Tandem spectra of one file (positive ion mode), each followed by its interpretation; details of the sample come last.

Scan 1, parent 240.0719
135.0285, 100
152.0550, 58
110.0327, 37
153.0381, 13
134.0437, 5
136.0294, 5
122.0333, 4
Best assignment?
Likely 9-Carboxymethoxymethylguanine, Nc1nc2c(ncn2COCC(=O)O)c(=O)[nH]1 (C8H9N5O4, [M+H]+). Elutes at 42 s.
Assigned peaks: 110.0327 C4H4N3O+ (loss of C4H6N2O3) | 122.0333 C5H4N3O+ (loss of C3H6N2O3) | 135.0285 C5H3N4O+ (loss of C3H7NO3) | 152.0550 C5H6N5O+ protonated guanine | 153.0381 C5H5N4O2+ (loss of C3H5NO2)
Ranked candidates for C8H9N5O4 [M+H]+: 79% 9-Carboxymethoxymethylguanine, Nc1nc2c(ncn2COCC(=O)O)c(=O)[nH]1 | 4% 2-[[(6-oxo-1,7-dihydropurin-2-yl)amino]methoxy]acetic acid, O=C(O)COCNc1nc2nc[nH]c2c(=O)[nH]1 | 17% not listed

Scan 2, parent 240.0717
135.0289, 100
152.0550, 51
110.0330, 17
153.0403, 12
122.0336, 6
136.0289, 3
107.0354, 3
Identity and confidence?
Likely 9-Carboxymethoxymethylguanine, Nc1nc2c(ncn2COCC(=O)O)c(=O)[nH]1 (C8H9N5O4, [M+H]+). Class: Imidazopyrimidines. Elutes at 44 s.
Assigned peaks: 110.0330 C4H4N3O+ (loss of C4H6N2O3) | 122.0336 C5H4N3O+ (loss of C3H6N2O3) | 135.0289 C5H3N4O+ (loss of C3H7NO3) | 152.0550 C5H6N5O+ protonated guanine
Ranked candidates for C8H9N5O4 [M+H]+: 79% 9-Carboxymethoxymethylguanine, Nc1nc2c(ncn2COCC(=O)O)c(=O)[nH]1 | 4% 2-[[(6-oxo-1,7-dihydropurin-2-yl)amino]methoxy]acetic acid, O=C(O)COCNc1nc2nc[nH]c2c(=O)[nH]1 | 17% not listed

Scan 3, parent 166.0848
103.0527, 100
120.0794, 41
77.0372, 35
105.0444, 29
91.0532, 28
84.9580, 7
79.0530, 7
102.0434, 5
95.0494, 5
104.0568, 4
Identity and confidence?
Likely formula C9H11NO2 ([M+H]+, ion C9H12NO2+). A better scan would help confirm this. Elutes at 60 s.
Assigned peaks: 77.0372 C6H5+ (loss of C3H7NO2) | 79.0530 C6H7+ (loss of C3H5NO2) | 91.0532 C7H7+ (loss of C2H5NO2) | 95.0494 C6H7O+ (loss of C3H5NO) | 103.0527 C8H7+ (loss of CH5NO2) | 120.0794 C8H10N+ (loss of CH2O2)
Ranked candidates for C9H11NO2 [M+H]+: 49% Phenylalanine, NC(Cc1ccccc1)C(=O)O | 51% not listed

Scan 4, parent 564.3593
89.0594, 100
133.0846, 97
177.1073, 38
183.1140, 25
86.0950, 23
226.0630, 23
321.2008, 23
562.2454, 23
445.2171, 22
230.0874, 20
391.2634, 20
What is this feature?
Best ion formula, uncertain: C24H54NO13+. Class: Organooxygen compounds. Elutes at 211 s.
Assigned peaks: 89.0594 C4H9O2+ | 133.0846 C6H13O3+ | 183.1140 C14H15+

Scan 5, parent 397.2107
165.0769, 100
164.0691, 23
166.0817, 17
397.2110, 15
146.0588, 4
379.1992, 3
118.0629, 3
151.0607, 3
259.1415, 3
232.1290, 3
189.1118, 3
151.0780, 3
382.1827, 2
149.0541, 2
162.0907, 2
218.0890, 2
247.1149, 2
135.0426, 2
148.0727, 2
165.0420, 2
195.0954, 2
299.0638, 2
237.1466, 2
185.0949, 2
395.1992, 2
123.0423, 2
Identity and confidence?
Best ion formula, uncertain: C23H29N2O4+. Elutes at 228 s.
Assigned peaks: 146.0588 C9H8NO+ | 164.0691 C9H10NO2+ | 397.2110 precursor

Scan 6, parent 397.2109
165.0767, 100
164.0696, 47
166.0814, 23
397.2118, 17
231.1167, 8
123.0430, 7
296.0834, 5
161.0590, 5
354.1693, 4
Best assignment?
Best ion formula, uncertain: C23H29N2O4+. Elutes at 231 s.
Assigned peaks: 123.0430 C7H7O2+ | 161.0590 C10H9O2+ | 164.0696 C9H10NO2+ | 231.1167 C18H15+ (loss of C5H14N2O4) | 354.1693 C21H24NO4+ (loss of C2H5N) | 397.2118 precursor

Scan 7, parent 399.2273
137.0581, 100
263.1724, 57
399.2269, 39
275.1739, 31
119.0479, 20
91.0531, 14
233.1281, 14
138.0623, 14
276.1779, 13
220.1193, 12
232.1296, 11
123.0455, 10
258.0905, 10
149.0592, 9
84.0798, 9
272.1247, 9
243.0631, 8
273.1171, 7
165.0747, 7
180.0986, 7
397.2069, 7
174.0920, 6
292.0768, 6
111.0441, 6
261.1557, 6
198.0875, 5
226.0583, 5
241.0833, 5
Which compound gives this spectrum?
Likely formula C23H30N2O4 ([M+H]+, ion C23H31N2O4+). Elutes at 238 s.
Assigned peaks: 84.0798 C5H10N+ | 91.0531 C7H7+ | 111.0441 C6H7O2+ | 119.0479 C8H7O+ | 137.0581 C8H9O2+ | 149.0592 C9H9O2+ | 180.0986 C10H14NO2+ | 198.0875 C13H12NO+ | 232.1296 C14H18NO2+ (loss of C9H13NO2) | 241.0833 C15H13O3+ (loss of C8H18N2O) | 243.0631 C14H11O4+ (loss of C9H20N2) | 261.1557 C15H21N2O2+ (loss of C8H10O2) | 263.1724 C15H23N2O2+ (loss of C8H8O2) | 272.1247 C16H18NO3+ (loss of C7H13NO) | 399.2269 precursor

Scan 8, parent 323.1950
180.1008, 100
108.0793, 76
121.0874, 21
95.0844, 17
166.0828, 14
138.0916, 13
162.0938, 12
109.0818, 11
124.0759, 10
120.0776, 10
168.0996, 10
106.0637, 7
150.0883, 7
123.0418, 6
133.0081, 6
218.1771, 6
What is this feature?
Best ion formula, uncertain: C17H27N2O4+. Elutes at 240 s.
Assigned peaks: 95.0844 C7H11+ | 106.0637 C7H8N+ | 108.0793 C7H10N+ | 123.0418 C7H7O2+ | 124.0759 C7H10NO+ (loss of C10H17NO3) | 138.0916 C8H12NO+ (loss of C9H15NO3) | 150.0883 C9H12NO+ (loss of C8H15NO3) | 166.0828 C9H12NO2+ (loss of C8H15NO2) | 168.0996 C9H14NO2+ (loss of C8H13NO2) | 180.1008 C10H14NO2+ (loss of C7H13NO2)

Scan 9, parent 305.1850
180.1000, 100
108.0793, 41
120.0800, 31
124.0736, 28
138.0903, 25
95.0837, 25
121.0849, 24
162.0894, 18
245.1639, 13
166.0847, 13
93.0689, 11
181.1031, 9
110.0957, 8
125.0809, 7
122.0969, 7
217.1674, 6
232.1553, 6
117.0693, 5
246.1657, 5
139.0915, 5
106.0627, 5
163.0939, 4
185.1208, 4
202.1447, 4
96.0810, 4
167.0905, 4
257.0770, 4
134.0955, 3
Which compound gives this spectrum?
Ion formula C17H25N2O3+; adduct and structure open. A better scan would help confirm this. Elutes at 241 s.
Assigned peaks: 93.0689 C7H9+ | 95.0837 C7H11+ | 106.0627 C7H8N+ (loss of C10H17NO3) | 108.0793 C7H10N+ (loss of C10H15NO3) | 110.0957 C7H12N+ (loss of C10H13NO3) | 117.0693 C9H9+ (loss of C8H16N2O3) | 120.0800 C8H10N+ (loss of C9H15NO3) | 121.0849 C5H13O3+ (loss of C12H12N2) | 122.0969 C8H12N+ (loss of C9H13NO3) | 124.0736 C7H10NO+ (loss of C10H15NO2) | 138.0903 C8H12NO+ (loss of C9H13NO2) | 162.0894 C10H12NO+ (loss of C7H13NO2) | 166.0847 C9H12NO2+ (loss of C8H13NO) | 180.1000 C10H14NO2+ (loss of C7H11NO) | 217.1674 C14H21N2+ (loss of C3H4O3) | 245.1639 C15H21N2O+ (loss of C2H4O2)

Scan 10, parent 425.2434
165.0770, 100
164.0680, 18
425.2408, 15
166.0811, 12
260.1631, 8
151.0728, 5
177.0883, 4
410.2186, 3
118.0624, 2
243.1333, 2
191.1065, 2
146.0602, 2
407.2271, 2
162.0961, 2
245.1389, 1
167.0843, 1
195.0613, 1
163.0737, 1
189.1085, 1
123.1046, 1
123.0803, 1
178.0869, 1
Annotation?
Best ion formula, uncertain: C25H33N2O4+. Elutes at 259 s.
Assigned peaks: 151.0728 C9H11O2+ | 164.0680 C9H10NO2+ | 177.0883 C11H13O2+ | 260.1631 C16H22NO2+ (loss of C9H11NO2) | 425.2408 precursor

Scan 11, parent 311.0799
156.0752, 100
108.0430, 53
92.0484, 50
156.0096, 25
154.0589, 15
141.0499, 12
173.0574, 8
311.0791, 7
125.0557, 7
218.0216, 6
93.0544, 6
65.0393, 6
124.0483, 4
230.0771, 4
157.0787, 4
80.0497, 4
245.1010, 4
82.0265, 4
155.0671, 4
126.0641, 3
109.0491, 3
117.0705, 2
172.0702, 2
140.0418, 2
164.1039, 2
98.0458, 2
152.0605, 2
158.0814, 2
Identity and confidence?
Likely Sulfadimethoxine, COc1cc(NS(=O)(=O)c2ccc(N)cc2)nc(OC)n1 (C12H14N4O4S, [M+H]+). Class: Benzene and substituted derivatives. Elutes at 262 s.
Assigned peaks: 65.0393 C5H5+ | 80.0497 C5H6N+ | 92.0484 C6H6N+ (piece *c1ccc(N)cc1) | 108.0430 C6H6NO+ | 124.0483 C5H6N3O+ (loss of C7H9NO3S) | 125.0557 C2H9N2O4+ (loss of C10H6N2S) | 154.0589 C6H8N3O2+ (piece *Nc1cc(OC)nc(OC)n1) | 156.0096 C6H6NO2S+ (piece *S(=O)(=O)c1ccc(N)cc1) | 156.0752 C6H10N3O2+ (piece *Nc1cc(OC)nc(OC)n1) | 218.0216 C6H8N3O4S+ (piece *S(=O)(=O)Nc1cc(OC)nc(OC)n1) | 311.0791 precursor
Ranked candidates for C12H14N4O4S [M+H]+: 76% Sulfadimethoxine, COc1cc(NS(=O)(=O)c2ccc(N)cc2)nc(OC)n1 | 9% sulphamoprine, COc1cc(OC)nc(NS(=O)(=O)c2ccc(N)cc2)n1 | 5% Sulfadoxine, COc1ncnc(NS(=O)(=O)c2ccc(N)cc2)c1OC | 10% not listed

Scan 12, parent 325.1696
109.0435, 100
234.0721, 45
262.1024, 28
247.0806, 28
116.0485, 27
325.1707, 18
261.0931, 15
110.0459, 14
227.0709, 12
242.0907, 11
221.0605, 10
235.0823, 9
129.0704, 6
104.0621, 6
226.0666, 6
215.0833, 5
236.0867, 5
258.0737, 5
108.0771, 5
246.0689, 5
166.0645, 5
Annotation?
Likely Citalopram, CN(C)CCCC1(c2ccc(F)cc2)OCc2cc(C#N)ccc21 (C20H21FN2O, [M+H]+). Elutes at 272 s.
Assigned peaks: 109.0435 C7H6F+ fluorobenzyl | 235.0823 C15H11N2O+ (loss of C5H11F) | 236.0867 C16H11FN+ (loss of C4H11NO) | 262.1024 C18H13FN+ (loss of C2H9NO) | 325.1707 precursor
Ranked candidates for C20H21FN2O [M+H]+: 85% Citalopram, CN(C)CCCC1(c2ccc(F)cc2)OCc2cc(C#N)ccc21 | 15% not listed

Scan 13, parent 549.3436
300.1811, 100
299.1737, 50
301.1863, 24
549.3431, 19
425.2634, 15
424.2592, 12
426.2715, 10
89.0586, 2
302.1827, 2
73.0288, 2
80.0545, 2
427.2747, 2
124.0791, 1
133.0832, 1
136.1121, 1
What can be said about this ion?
Likely formula C32H44N4O4 ([M+H]+, ion C32H45N4O4+). A better scan would help confirm this. Elutes at 290 s.
Assigned peaks: 425.2634 C27H37O4+ (loss of C5H8N4) | 549.3431 precursor

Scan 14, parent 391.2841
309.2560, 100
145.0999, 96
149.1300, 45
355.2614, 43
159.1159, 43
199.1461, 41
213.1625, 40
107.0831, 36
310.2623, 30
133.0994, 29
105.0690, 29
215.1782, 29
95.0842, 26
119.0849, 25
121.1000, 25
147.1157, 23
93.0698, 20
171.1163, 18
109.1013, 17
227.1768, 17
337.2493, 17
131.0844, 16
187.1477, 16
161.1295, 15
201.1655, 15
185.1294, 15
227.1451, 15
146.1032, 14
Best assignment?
[M+H]+ of C24H38O4; best candidate, uncertain: 12-Ketolithocholic acid, CC(CCC(=O)O)C1CCC2C3CCC4CC(O)CCC4(C)C3CC(=O)C12C. Elutes at 356 s.
Assigned peaks: 93.0698 C7H9+ | 95.0842 C7H11+ | 105.0690 C8H9+ | 107.0831 C8H11+ | 109.1013 C8H13+ | 119.0849 C9H11+ | 121.1000 C9H13+ | 131.0844 C10H11+ | 133.0994 C10H13+ | 145.0999 C11H13+ | 147.1157 C11H15+ | 149.1300 C11H17+ | 159.1159 C12H15+ | 161.1295 C12H17+ | 171.1163 C13H15+ | 185.1294 C14H17+ | 187.1477 C14H19+ | 199.1461 C15H19+ (loss of C9H20O4) | 213.1625 C16H21+ (loss of C8H18O4) | 215.1782 C16H23+ (loss of C8H16O4) | 227.1768 C17H23+ (loss of C7H16O4) | 309.2560 C23H33+ (loss of CH6O4) | 337.2493 C24H33O+ (loss of 3 H2O) | 355.2614 C24H35O2+ (loss of 2 H2O)
Ranked candidates for C24H38O4 [M+H]+: 55% 12-Ketolithocholic acid, CC(CCC(=O)O)C1CCC2C3CCC4CC(O)CCC4(C)C3CC(=O)C12C | 5% CC(CC(O)C(=O)O)C1CCC2C3CCC4CCCCC4(C)C3CC(=O)C12C | 4% 7beta-Hydroxy-12-oxo-5beta-cholan-24-oic Acid, CC(CCC(=O)O)C1CCC2C3C(O)CC4CCCCC4(C)C3CC(=O)C12C | 36% not listed

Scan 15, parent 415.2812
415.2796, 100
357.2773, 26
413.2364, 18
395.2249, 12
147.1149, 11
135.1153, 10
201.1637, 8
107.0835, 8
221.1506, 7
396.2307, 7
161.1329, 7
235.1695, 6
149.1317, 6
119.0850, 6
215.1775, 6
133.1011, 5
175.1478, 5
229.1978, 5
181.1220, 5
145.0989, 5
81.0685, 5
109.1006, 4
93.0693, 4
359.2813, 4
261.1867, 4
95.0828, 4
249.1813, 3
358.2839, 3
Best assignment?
Likely formula C24H40O4 ([M+Na]+, ion C24H40NaO4+). Class: Steroids and steroid derivatives. A better scan would help confirm this. Elutes at 376 s.
Assigned peaks: 93.0693 C7H9+ | 109.1006 C8H13+ | 119.0850 C9H11+ | 133.1011 C10H13+ | 135.1153 C10H15+ | 147.1149 C11H15+ | 149.1317 C11H17+ | 175.1478 C13H19+ | 181.1220 C11H17O2+ | 201.1637 C15H21+ | 215.1775 C16H23+ | 235.1695 C15H23O2+ (loss of C9H17NaO2) | 357.2773 C24H37O2+ (loss of H3NaO2) | 415.2796 precursor
Ranked candidates for C24H40O4 [M+Na]+: 5% Deoxycholic acid, CC(CCC(=O)O)C1CCC2C3CCC4CC(O)CCC4(C)C3CC(O)C12C | 4% 3beta,4beta-Dihydroxy-5beta-cholan-24-oic acid, CC(CCC(=O)O)C1CCC2C3CCC4C(O)C(O)CCC4(C)C3CCC12C | 4% ChenoDeoxyCholic acid, CC(CCC(=O)O)C1CCC2C3C(O)CC4CC(O)CCC4(C)C3CCC12C | 3% 1beta,3alpha-Dihydroxy-5beta-cholan-24-oic Acid, CC(CCC(=O)O)C1CCC2C3CCC4CC(O)CC(O)C4(C)C3CCC12C | 3% CC(CCC(=O)O)C1CCC2C3CCC4CC(O)CCC4(C)C3C(O)CC12C | 81% not listed

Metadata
Sample origin: Homo sapiens
Acquired on: maXis
Study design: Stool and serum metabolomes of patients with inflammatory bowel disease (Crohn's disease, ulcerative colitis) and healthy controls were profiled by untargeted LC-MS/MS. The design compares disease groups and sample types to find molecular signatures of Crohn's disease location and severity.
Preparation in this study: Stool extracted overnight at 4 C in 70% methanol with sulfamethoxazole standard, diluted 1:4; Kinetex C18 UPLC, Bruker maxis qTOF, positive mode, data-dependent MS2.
Sample: material: feces; clinical group: Crohn's disease
Study: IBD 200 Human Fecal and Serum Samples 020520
Tags: human, fecal, IBD
Accession: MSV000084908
